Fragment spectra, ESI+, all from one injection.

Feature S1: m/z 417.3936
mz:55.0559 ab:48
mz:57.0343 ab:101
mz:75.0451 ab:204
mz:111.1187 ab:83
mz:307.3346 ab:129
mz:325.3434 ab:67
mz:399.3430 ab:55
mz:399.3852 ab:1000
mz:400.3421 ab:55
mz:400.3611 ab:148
Candidate ion formulas, none certain: C25H53O4+ (score 0.88, explains 33%). The first would be C25H52O4 as [M+H]+. If C25H53O4+: main product ions: 399.3852 C25H51O3+, 307.3346 C22H43+, 57.0343 C3H5O+. tR 5.0 min.

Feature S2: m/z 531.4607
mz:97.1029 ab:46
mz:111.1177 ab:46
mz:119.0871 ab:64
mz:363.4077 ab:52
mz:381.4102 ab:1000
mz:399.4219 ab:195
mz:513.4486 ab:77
Candidate ion formulas, none certain: C31H63O6+ (score 0.58, explains 50%); C32H59N4O2+ (score 0.34, explains 47%). The first would be C31H62O6 as [M+H]+. If C31H63O6+: assigned ions: 513.4486 C31H61O5+, 381.4102 C26H53O+, 111.1177 C8H15+. tR 4.4 min.

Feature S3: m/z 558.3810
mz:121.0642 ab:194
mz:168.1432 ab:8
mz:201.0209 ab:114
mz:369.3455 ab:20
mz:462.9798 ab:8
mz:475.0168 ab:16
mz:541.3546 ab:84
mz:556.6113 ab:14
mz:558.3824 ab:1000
Best ion formula, uncertain: C30H56NO6S+. Confidence 0.73. tR 4.5 min.
Peaks:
  121.0642 C8H9O+
  201.0209 C8H9O4S+
  541.3546 C30H53O6S+ (NH3 lost)
  558.3824 C30H56NO6S+ (precursor)

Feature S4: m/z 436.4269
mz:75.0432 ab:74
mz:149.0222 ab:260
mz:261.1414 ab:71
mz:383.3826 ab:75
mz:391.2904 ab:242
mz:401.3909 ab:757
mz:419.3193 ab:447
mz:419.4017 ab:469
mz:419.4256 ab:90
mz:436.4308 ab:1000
Best ion formula, uncertain: C25H56NO4+. The selected precursor is its M+2 isotope peak. tR 5.0 min.

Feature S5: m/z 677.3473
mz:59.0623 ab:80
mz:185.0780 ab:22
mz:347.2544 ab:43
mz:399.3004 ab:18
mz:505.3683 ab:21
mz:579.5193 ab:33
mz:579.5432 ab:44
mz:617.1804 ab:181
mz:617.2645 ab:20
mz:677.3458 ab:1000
No confident match or formula. tR 4.3 min.

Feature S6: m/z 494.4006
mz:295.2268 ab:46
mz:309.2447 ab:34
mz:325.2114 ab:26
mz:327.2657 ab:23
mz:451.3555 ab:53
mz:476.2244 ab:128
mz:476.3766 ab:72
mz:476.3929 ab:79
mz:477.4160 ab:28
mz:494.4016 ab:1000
Not annotated. tR 4.9 min.

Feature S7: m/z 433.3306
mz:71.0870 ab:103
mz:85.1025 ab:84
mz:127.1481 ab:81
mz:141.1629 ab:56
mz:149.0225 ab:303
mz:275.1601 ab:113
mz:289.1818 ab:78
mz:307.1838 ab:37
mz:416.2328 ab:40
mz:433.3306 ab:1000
Best ion formula, uncertain: C27H45O4+. The call may need more than this one scan. tR 5.0 min.

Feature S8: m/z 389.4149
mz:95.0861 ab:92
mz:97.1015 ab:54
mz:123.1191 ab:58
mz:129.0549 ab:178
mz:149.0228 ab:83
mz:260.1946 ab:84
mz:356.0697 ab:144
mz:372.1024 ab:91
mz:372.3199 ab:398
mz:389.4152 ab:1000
Low-mass fragments fit 129.0549 C6H9O3+, 97.1015 C7H13+, 95.0861 C7H11+. tR 5.0 min.

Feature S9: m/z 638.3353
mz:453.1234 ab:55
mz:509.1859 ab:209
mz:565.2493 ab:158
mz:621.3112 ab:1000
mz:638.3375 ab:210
Best ion formula, uncertain: C33H54NO7P2+. Confidence 0.59. tR 4.6 min.
Structure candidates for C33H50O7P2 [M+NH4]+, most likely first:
  CC(C)(C)c1ccc(OP2OCC3(CO2)COP(=O)(Oc2ccc(C(C)(C)C)cc2C(C)(C)C)OC3)c(C(C)(C)C)c1: 39%
  something else: 61%
Peaks:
  453.1234 C21H27O7P2+
  509.1859 C25H35O7P2+
  565.2493 C29H43O7P2+ (C4H11N lost)
  621.3112 C33H51O7P2+ (NH3 lost)
  638.3375 C33H54NO7P2+ (precursor)

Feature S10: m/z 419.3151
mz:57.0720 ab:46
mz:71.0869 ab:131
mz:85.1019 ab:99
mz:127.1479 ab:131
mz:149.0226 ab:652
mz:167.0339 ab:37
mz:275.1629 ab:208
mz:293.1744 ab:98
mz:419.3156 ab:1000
Likely Diisononyl phthalate, CC(C)CCCCCCOC(=O)c1ccccc1C(=O)OCCCCCCC(C)C or a close isomer (C26H42O4, [M+H]+). Class: Benzene and substituted derivatives. Confidence 0.76. tR 4.9 min.
Structure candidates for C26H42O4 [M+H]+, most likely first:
  Diisononyl phthalate, CC(C)CCCCCCOC(=O)c1ccccc1C(=O)OCCCCCCC(C)C: 76%
  Bis(3,5,5-trimethylhexyl) phthalate, CC(CCOC(=O)c1ccccc1C(=O)OCCC(C)CC(C)(C)C)CC(C)(C)C: 8%
  something else: 16%
Peaks:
  85.1019 C6H13+
  127.1479 C9H19+
  149.0226 C8H5O3+
  167.0339 C8H7O4+
  275.1629 C17H23O3+
  293.1744 C17H25O4+
  419.3156 C26H43O4+ (precursor)

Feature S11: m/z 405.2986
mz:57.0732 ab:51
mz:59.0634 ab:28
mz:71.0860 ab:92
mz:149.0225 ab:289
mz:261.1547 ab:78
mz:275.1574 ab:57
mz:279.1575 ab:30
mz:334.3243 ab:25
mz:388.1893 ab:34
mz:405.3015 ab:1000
Candidate ion formulas, none certain: C25H41O4+ (score 0.29, explains 31%). Low-mass fragments fit 71.0860 C5H11+. tR 4.4 min.

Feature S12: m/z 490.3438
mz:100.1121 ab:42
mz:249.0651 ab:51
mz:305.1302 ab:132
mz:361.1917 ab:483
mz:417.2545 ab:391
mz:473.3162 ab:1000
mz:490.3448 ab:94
Best ion formula, uncertain: C29H49NO3P+. Confidence 0.64. tR 4.7 min.
Structure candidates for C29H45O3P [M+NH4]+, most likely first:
  bis(2,4-ditert-butylphenyl) methyl phosphite, COP(Oc1ccc(C(C)(C)C)cc1C(C)(C)C)Oc1ccc(C(C)(C)C)cc1C(C)(C)C: 30%
  CC(C)(C)c1ccc(OP(C)(=O)Oc2ccc(C(C)(C)C)cc2C(C)(C)C)c(C(C)(C)C)c1: 11%
  something else: 59%
Peaks:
  305.1302 C17H22O3P+
  361.1917 C21H30O3P+
  417.2545 C25H38O3P+ (C4H11N lost)
  473.3162 C29H46O3P+ (NH3 lost)
  490.3448 C29H49NO3P+ (precursor)

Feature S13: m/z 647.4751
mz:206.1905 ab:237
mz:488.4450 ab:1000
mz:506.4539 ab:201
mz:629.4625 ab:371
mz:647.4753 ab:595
A weak lead: PE-Cer 32:2;O3, C34H67N2O7P, [M+H]+. Confidence 0.69. tR 4.7 min.
Peaks:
  206.1905 C14H24N+
  488.4450 C32H58NO2+
  506.4539 C32H60NO3+
  629.4625 C34H66N2O6P+ (H2O lost)
  647.4753 C34H68N2O7P+ (precursor)

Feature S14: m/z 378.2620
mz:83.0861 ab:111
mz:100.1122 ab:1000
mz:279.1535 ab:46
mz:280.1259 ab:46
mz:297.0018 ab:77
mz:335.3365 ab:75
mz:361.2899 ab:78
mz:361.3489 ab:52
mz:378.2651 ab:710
Candidate ion formulas, none certain: C22H36NO4+ (score 0.24, explains 42%). Low-mass fragments fit 100.1122 C6H14N+, 83.0861 C6H11+. tR 5.1 min.

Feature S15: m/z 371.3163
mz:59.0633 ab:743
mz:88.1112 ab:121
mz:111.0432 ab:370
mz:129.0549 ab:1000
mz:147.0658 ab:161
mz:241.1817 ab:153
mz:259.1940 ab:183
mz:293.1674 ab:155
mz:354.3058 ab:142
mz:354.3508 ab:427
Low-mass fragments fit 129.0549 C6H9O3+, 88.1112 C5H14N+. tR 5.1 min.

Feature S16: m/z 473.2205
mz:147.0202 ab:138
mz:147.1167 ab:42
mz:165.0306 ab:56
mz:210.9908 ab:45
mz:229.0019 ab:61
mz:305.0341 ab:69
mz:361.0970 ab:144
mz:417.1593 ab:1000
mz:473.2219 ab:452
Candidate ion formulas, none certain: C23H39O6P2+ (score 0.23, explains 100%). Losses from the precursor: C4H8 to 417.1593. tR 4.6 min.

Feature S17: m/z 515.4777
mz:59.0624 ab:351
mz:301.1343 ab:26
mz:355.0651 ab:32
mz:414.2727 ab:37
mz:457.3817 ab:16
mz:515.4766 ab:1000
Best ion formula, uncertain: C30H63N2O4+. This ion alone may not settle the call. tR 4.6 min.

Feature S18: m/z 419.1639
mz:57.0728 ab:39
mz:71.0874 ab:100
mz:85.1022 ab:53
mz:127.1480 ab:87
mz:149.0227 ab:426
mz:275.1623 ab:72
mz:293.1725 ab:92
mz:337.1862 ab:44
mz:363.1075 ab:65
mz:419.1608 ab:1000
Candidate ion formulas, none certain: C21H27N2O5S+ (score 0.12, explains 69%). Low-mass fragments fit 127.1480 C9H19+. tR 4.6 min.

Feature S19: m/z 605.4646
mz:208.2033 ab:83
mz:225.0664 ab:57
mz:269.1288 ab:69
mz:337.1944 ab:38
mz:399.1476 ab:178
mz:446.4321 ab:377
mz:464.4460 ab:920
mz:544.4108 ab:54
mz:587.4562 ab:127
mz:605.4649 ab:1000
A weak lead: PE-Cer 30:1;O2, C32H65N2O6P, [M+H]+. Confidence 0.64. tR 4.6 min.
Peaks:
  464.4460 C30H58NO2+
  544.4108 C30H59NO5P+ (C2H7NO lost)
  587.4562 C32H64N2O5P+ (H2O lost)
  605.4649 C32H66N2O6P+ (precursor)

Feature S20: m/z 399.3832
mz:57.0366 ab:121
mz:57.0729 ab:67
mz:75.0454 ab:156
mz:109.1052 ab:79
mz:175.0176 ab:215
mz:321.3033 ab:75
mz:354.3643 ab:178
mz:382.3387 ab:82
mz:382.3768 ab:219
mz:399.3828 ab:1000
Best ion formula, uncertain: C25H51O3+. A better scan would help confirm this. tR 5.0 min.

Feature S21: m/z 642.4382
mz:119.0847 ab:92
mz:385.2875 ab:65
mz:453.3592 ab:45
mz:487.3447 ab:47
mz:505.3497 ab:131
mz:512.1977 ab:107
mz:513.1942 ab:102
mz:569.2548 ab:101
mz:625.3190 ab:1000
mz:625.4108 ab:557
Losses from the precursor: NH3 to 625.4108. Low-mass fragments fit 119.0847 C9H11+. tR 4.7 min.

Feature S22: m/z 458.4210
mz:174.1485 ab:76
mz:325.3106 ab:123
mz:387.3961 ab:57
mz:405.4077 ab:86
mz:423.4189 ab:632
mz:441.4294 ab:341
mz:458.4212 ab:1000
Best ion formula, uncertain: C27H56NO4+. A better scan would help confirm this. tR 5.0 min.

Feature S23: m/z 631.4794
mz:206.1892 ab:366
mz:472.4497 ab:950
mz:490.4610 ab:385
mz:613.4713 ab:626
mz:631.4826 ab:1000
Likely the lipid PE-Cer 32:2;O2 (C34H67N2O6P, [M+H]+). Confidence 0.73. tR 5.1 min.
Peaks:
  206.1892 C14H24N+
  472.4497 C32H58NO+
  490.4610 C32H60NO2+
  613.4713 C34H66N2O5P+ (H2O lost)
  631.4826 C34H68N2O6P+ (precursor)

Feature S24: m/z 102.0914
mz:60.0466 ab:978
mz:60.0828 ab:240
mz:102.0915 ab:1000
Best ion formula, uncertain: C5H12NO+. tR 5.1 min.

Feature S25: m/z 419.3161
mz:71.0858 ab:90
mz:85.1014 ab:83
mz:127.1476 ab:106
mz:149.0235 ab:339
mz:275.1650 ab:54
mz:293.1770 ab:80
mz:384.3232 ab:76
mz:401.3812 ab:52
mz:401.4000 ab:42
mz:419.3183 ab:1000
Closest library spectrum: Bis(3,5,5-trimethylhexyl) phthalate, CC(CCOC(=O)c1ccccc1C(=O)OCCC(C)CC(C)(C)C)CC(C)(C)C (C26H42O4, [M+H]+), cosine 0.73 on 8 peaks; too weak to name it. Candidate ion formulas, none certain: C26H43O4+ (score 0.67, explains 47%). If C26H43O4+: fragments: 275.1650 C17H23O3+, 149.0235 C8H5O3+, 127.1476 C9H19+, 85.1014 C6H13+, 71.0858 C5H11+. tR 4.2 min.

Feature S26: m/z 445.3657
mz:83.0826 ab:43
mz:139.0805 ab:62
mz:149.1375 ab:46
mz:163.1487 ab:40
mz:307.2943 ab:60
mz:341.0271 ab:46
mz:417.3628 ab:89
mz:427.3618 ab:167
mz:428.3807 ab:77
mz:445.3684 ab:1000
Composition C29H49O3+; not identified further. A better scan would help confirm this. tR 5.1 min.

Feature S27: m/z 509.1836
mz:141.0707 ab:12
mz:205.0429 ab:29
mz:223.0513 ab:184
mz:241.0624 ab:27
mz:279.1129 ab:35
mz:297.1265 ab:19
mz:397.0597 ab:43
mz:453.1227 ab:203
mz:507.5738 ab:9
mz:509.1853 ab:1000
Likely metal adduct ion. Confidence 0.66. tR 4.7 min.

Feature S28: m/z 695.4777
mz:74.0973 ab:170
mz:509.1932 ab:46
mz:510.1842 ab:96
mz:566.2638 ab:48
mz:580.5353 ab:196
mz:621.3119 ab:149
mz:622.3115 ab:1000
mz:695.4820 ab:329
Best ion formula, uncertain: C45H63N2O4+. This ion alone may not settle the call. tR 4.7 min.

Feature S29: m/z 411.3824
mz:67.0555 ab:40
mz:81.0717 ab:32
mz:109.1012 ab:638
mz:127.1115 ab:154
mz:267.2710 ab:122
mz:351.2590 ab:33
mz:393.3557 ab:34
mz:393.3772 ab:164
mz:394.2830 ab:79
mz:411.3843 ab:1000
Best ion formula, uncertain: C26H51O3+. A better scan would help confirm this. Confidence 0.74. tR 4.6 min.
Peaks:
  109.1012 C8H13+
  127.1115 C8H15O+
  411.3843 C26H51O3+ (precursor)

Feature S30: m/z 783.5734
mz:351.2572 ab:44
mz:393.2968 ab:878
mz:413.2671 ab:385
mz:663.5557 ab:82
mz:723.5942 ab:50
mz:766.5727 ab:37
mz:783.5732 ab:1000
Likely formula C46H80O8 ([M+Na]+, ion C46H80NaO8+). Confidence 0.82. tR 4.3 min.
Peaks:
  393.2968 C22H42NaO4+
  783.5732 C46H80NaO8+ (precursor)

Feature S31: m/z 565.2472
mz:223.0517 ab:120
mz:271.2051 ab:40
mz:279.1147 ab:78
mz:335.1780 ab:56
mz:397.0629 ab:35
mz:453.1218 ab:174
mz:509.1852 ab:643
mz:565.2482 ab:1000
Best ion formula, uncertain: C29H43O7P2+. Confidence 0.58. tR 4.7 min.
Peaks:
  223.0517 C11H12O3P+
  271.2051 C19H27O+
  279.1147 C15H20O3P+
  453.1218 C21H27O7P2+
  509.1852 C25H35O7P2+ (C4H8 lost)
  565.2482 C29H43O7P2+ (precursor)

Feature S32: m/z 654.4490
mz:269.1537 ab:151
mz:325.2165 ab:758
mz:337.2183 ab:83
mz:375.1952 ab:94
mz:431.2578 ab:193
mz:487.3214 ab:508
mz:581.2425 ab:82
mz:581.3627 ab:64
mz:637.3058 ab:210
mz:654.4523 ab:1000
Likely formula C43H56O4 ([M+NH4]+, ion C43H60NO4+). Class: Benzene and substituted derivatives. Confidence 0.81. tR 4.6 min.
Structure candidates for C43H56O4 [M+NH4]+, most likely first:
  CC(C)(C)c1ccc(O)c(Cc2cc(C(C)(C)C)cc(Cc3cc(C(C)(C)C)cc(Cc4cc(C(C)(C)C)ccc4O)c3O)c2O)c1: 28%
  CC(C)(C)c1cc(Cc2ccc(O)c(C(C)(C)C)c2)c(O)c(Cc2cc(C(C)(C)C)cc(Cc3ccc(O)c(C(C)(C)C)c3)c2O)c1: 6%
  CC(C)(C)c1cc(C(c2ccc(O)c(C(C)(C)C)c2)C(C)(c2ccc(O)c(C(C)(C)C)c2)c2ccc(O)c(C(C)(C)C)c2)ccc1O: 4%
  something else: 62%
Peaks:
  269.1537 C18H21O2+
  325.2165 C22H29O2+
  375.1952 C25H27O3+
  431.2578 C29H35O3+
  487.3214 C33H43O3+
  581.3627 C39H49O4+ (C4H11N lost)
  654.4523 C43H60NO4+ (precursor)

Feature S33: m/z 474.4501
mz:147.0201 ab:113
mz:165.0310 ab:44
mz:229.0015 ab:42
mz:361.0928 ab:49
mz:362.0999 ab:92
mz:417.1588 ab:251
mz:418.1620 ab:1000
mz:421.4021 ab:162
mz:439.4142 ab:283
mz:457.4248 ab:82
Composition C28H60NO4+; not identified further. A better scan would help confirm this. Much of the strong signal is not assigned to this ion. tR 4.6 min.

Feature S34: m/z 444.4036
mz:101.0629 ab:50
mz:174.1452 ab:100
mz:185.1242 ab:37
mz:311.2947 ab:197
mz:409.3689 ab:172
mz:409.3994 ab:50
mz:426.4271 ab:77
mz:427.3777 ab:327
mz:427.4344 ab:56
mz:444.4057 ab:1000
Candidate ion formulas, none certain: C26H54NO4+ (score 0.84, explains 49%). The first would be C26H50O4 as [M+NH4]+. If C26H54NO4+: assigned ions: 427.3777 C26H51O4+, 409.3689 C26H49O3+, 311.2947 C20H39O2+. Losses from the precursor: NH3 to 427.3777. tR 4.6 min.

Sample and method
Run type: pooled QC
Method: QTOF positive mode
Data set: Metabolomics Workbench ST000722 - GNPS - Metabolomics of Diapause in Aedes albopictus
